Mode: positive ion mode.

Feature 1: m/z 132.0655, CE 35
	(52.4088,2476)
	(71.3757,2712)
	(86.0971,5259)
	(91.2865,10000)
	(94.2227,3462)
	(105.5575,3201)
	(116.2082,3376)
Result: Tentative composition C5H10NO3+. A better scan would help confirm this. Much of the strong signal is not assigned to this ion. RT 1.4 min.

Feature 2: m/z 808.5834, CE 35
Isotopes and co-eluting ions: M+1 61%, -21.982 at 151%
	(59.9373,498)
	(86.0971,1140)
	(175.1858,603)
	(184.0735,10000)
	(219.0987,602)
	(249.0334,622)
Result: Tentative composition C46H83NO8P+. Class: Glycerophospholipids. Confidence 0.86. RT 2.9 min.
Assigned peaks: 86.0971 C5H12N+; 184.0735 C5H15NO4P+

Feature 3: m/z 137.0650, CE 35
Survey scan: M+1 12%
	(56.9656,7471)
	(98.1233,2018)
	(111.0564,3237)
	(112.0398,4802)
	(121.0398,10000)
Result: Tentative composition C5H6N5+. The selected precursor is its M+1 isotope peak. RT 3.6 min.

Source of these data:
Source: Mus musculus
Mass spectrometer: Thermo Q Exactive Orbitrap
Preparation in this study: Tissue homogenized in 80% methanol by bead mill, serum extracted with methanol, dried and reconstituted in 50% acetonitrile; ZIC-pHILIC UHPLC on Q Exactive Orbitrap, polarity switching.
Sample: genotype: wild type dam; treatment: 13C-glucose infusion of dam for 3 hours; health: normal pregnancy (euglycemic); material: fetal brain; time: embryonic day 10
Dataset: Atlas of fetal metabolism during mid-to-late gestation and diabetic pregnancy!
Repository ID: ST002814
